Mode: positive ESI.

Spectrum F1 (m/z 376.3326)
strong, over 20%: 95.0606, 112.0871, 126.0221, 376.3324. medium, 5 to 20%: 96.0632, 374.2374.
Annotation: [M+H]+ of C23H41N3O; a weak lead is histamine-C18:1, CCCCCCCCC=CCCCCCCCC(=O)NCCc1ncc[nH]1 or something close to it. Class: Fatty Acyls. Confidence 0.53. It comes off at 10.9 min.
Chance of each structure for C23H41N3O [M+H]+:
  histamine-C18:1, CCCCCCCCC=CCCCCCCCC(=O)NCCc1ncc[nH]1, p=24%
  none of these, p=76%
Annotated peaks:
  95.0606 = C5H7N2+
  112.0871 = C5H10N3+
  376.3324 = C23H42N3O+ (precursor)

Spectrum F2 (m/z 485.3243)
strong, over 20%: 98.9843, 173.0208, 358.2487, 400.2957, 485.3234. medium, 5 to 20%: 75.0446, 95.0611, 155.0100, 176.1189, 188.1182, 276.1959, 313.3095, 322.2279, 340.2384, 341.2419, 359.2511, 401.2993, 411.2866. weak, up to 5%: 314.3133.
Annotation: A weak lead: LPG O-17:0, C23H49O8P, [M+H]+. This scan alone may not settle the call. Confidence 0.54. It comes off at 11.2 min.
Annotated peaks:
  75.0446 = C3H7O2+
  98.9843 = H4O4P+
  155.0100 = C3H8O5P+
  173.0208 = C3H10O6P+
  313.3095 = C20H41O2+
  411.2866 = C20H44O6P+
  485.3234 = C23H50O8P+ (precursor)

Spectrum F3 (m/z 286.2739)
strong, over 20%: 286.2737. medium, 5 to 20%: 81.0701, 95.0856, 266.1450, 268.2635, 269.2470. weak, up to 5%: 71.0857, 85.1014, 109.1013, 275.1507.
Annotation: [M+H]+ of C17H35NO2; probably Pentadecanoyl Ethanolamide, CCCCCCCCCCCCCCC(=O)NCCO or a near isomer. Confidence 0.82. It comes off at 11.5 min.
Chance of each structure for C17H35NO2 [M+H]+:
  Pentadecanoyl Ethanolamide, CCCCCCCCCCCCCCC(=O)NCCO, p=12%
  none of these, p=88%
Annotated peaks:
  71.0857 = C5H11+
  81.0701 = C6H9+
  85.1014 = C6H13+
  95.0856 = C7H11+
  109.1013 = C8H13+
  268.2635 = C17H34NO+
  269.2470 = C17H33O2+
  286.2737 = C17H36NO2+ (precursor)

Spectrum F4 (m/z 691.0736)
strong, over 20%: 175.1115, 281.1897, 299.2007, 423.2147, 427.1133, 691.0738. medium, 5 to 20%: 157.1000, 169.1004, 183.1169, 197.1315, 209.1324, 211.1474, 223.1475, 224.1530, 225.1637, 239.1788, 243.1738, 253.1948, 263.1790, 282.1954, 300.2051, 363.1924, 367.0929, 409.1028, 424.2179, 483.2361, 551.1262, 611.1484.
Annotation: No confident match or formula. It comes off at 11.8 min.

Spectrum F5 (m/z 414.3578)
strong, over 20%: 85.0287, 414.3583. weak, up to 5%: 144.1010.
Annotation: The ion is C24H48NO4+. Confidence 1.00. It comes off at 12.3 min.
Annotated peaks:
  85.0287 = C4H5O2+
  144.1010 = C7H14NO2+
  414.3583 = C24H48NO4+ (precursor)

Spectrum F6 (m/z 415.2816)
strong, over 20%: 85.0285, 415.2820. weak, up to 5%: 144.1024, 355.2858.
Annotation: Best ion formula, uncertain: C21H39N2O6+. Class: Fatty Acyls. Confidence 0.72. It comes off at 12.3 min.
Annotated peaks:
  85.0285 = C4H5O2+
  144.1024 = C7H14NO2+
  415.2820 = C21H39N2O6+ (precursor)

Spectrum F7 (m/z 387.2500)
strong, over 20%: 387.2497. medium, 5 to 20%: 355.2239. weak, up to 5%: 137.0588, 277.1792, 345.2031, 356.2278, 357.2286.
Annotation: Best ion formula, uncertain: C22H36NaO4+. Confidence 0.69. It comes off at 13.5 min.
Annotated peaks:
  345.2031 = C19H30NaO4+
  355.2239 = C21H32NaO3+
  387.2497 = C22H36NaO4+ (precursor)

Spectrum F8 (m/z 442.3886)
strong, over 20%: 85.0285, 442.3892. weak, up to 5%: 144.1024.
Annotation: The ion is C26H52NO4+. Confidence 1.00. It comes off at 13.7 min.
Annotated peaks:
  85.0285 = C4H5O2+
  144.1024 = C7H14NO2+
  442.3892 = C26H52NO4+ (precursor)

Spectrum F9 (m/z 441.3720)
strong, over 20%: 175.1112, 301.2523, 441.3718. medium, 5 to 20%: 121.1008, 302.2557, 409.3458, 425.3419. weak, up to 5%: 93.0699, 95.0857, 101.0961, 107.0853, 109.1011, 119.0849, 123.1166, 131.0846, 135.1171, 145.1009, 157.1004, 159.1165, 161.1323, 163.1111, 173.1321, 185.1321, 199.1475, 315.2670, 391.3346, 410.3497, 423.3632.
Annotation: Likely formula C30H48O2 ([M+H]+, ion C30H49O2+). Confidence 0.77. It comes off at 14.1 min.
Annotated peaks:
  93.0699 = C7H9+
  95.0857 = C7H11+
  101.0961 = C6H13O+
  107.0853 = C8H11+
  109.1011 = C8H13+
  119.0849 = C9H11+
  121.1008 = C9H13+
  123.1166 = C9H15+
  131.0846 = C10H11+
  135.1171 = C10H15+
  145.1009 = C11H13+
  157.1004 = C12H13+
  159.1165 = C12H15+
  161.1323 = C12H17+
  163.1111 = C11H15O+
  173.1321 = C13H17+
  175.1112 = C12H15O+
  185.1321 = C14H17+
  199.1475 = C15H19+
  301.2523 = C21H33O+
  315.2670 = C22H35O+
  391.3346 = C29H43+
  409.3458 = C29H45O+
  423.3632 = C30H47O+
  425.3419 = C29H45O2+
  441.3718 = C30H49O2+ (precursor)

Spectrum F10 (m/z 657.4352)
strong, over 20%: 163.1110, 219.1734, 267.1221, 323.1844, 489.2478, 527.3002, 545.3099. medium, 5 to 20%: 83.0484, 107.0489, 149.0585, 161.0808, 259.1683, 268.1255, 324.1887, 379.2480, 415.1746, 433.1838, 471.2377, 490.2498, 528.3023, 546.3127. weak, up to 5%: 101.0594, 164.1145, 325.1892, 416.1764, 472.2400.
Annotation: [M+H]+ of C39H60O8; best candidate, uncertain: CC(C)(C)c1cc(CCC(=O)OCC(CO)(CO)COC(=O)CCc2cc(C(C)(C)C)c(O)c(C(C)(C)C)c2)cc(C(C)(C)C)c1O. Confidence 0.59. It comes off at 14.7 min.
Chance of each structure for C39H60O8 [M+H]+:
  CC(C)(C)c1cc(CCC(=O)OCC(CO)(CO)COC(=O)CCc2cc(C(C)(C)C)c(O)c(C(C)(C)C)c2)cc(C(C)(C)C)c1O, p=59%
  CC(C)(C)c1cc(CCC(=O)OCC(C)(COC(=O)CCc2cc(C(C)(C)C)c(O)c(C(C)(C)C)c2)C(O)O)cc(C(C)(C)C)c1O, p=4%
  none of these, p=37%
Annotated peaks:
  83.0484 = C5H7O+
  107.0489 = C7H7O+
  161.0808 = C7H13O4+
  163.1110 = C11H15O+
  219.1734 = C15H23O+
  259.1683 = C17H23O2+
  267.1221 = C14H19O5+
  323.1844 = C18H27O5+
  379.2480 = C22H35O5+
  415.1746 = C23H27O7+
  433.1838 = C23H29O8+
  471.2377 = C27H35O7+
  489.2478 = C27H37O8+
  527.3002 = C31H43O7+
  545.3099 = C31H45O8+

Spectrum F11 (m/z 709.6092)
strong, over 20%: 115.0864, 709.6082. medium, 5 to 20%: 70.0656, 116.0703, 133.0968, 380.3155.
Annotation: Best ion formula, uncertain: C42H81N2O6+. Confidence 0.65. It comes off at 15.8 min.
Chance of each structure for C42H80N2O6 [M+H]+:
  CCCCCCCCCCCCCCCC(CC(=O)NC(CCCN)C(=O)O)OC(=O)CC(O)CCCCCCCC1CC1CCCCCC, p=44%
  none of these, p=56%
Annotated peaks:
  70.0656 = C4H8N+
  115.0864 = C5H11N2O+
  116.0703 = C5H10NO2+
  133.0968 = C5H13N2O2+
  380.3155 = C23H42NO3+
  709.6082 = C42H81N2O6+ (precursor)

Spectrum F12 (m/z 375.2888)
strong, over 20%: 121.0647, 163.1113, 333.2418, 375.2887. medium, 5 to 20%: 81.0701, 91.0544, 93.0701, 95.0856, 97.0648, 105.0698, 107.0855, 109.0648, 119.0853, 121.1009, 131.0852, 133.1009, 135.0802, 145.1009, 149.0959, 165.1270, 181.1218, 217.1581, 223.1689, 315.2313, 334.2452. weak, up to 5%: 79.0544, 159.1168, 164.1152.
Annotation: Best ion formula, uncertain: C24H39O3+. Confidence 0.89. It comes off at 16.6 min.
Annotated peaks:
  79.0544 = C6H7+
  81.0701 = C6H9+
  91.0544 = C7H7+
  93.0701 = C7H9+
  95.0856 = C7H11+
  97.0648 = C6H9O+
  105.0698 = C8H9+
  107.0855 = C8H11+
  109.0648 = C7H9O+
  119.0853 = C9H11+
  121.0647 = C8H9O+
  121.1009 = C9H13+
  131.0852 = C10H11+
  133.1009 = C10H13+
  135.0802 = C9H11O+
  145.1009 = C11H13+
  149.0959 = C10H13O+
  159.1168 = C12H15+
  163.1113 = C11H15O+
  165.1270 = C11H17O+
  181.1218 = C11H17O2+
  217.1581 = C15H21O+
  223.1689 = C14H23O2+
  315.2313 = C21H31O2+
  333.2418 = C21H33O3+
  375.2887 = C24H39O3+ (precursor)

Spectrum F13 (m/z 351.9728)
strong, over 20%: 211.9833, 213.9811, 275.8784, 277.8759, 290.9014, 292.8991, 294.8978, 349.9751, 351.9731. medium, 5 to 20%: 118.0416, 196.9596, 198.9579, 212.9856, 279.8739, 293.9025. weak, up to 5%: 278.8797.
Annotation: Reads as inorganic or metal-containing ion. Confidence 0.80. It comes off at 17.5 min.

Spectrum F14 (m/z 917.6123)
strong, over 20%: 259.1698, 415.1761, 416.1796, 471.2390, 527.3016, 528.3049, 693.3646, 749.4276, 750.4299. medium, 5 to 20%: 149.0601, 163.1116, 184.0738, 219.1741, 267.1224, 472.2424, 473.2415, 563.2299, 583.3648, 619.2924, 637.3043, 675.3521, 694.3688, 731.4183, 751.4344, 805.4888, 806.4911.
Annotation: [M+H]+ of C56H84O10; best candidate, uncertain: CC(C)(C)c1cc(CCC(=O)OCC(CO)(COC(=O)CCc2cc(C(C)(C)C)c(O)c(C(C)(C)C)c2)COC(=O)CCc2cc(C(C)(C)C)c(O)c(C(C)(C)C)c2)cc(C(C)(C)C)c1O. Confidence 0.65. It comes off at 17.7 min.
Chance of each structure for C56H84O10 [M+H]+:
  CC(C)(C)c1cc(CCC(=O)OCC(CO)(COC(=O)CCc2cc(C(C)(C)C)c(O)c(C(C)(C)C)c2)COC(=O)CCc2cc(C(C)(C)C)c(O)c(C(C)(C)C)c2)cc(C(C)(C)C)c1O, p=65%
  none of these, p=35%
Annotated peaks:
  149.0601 = C9H9O2+
  163.1116 = C11H15O+
  219.1741 = C15H23O+
  259.1698 = C17H23O2+
  267.1224 = C14H19O5+
  415.1761 = C23H27O7+
  471.2390 = C27H35O7+
  527.3016 = C31H43O7+
  563.2299 = C32H35O9+
  583.3648 = C35H51O7+
  619.2924 = C36H43O9+
  637.3043 = C36H45O10+
  675.3521 = C40H51O9+
  693.3646 = C40H53O10+
  731.4183 = C44H59O9+
  749.4276 = C44H61O10+
  805.4888 = C48H69O10+

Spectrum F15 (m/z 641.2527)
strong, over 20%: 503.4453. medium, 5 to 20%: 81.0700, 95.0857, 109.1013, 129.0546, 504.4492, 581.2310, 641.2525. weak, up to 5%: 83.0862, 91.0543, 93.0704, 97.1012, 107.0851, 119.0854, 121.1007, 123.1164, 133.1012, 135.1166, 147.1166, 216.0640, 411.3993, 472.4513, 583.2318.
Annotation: Fragments with one fitting formula: 109.1013 C8H13+, 95.0857 C7H11+, 81.0700 C6H9+. It comes off at 17.8 min.

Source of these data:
Organism or sample type: Pseudoceratina (sponge)
Sample: method: C18 reversed phase, positive ESI, Bruker ImpactII Qq-TOF; material: frozen sponge tissue; extract: dichloromethane-methanol (1:1)
Project: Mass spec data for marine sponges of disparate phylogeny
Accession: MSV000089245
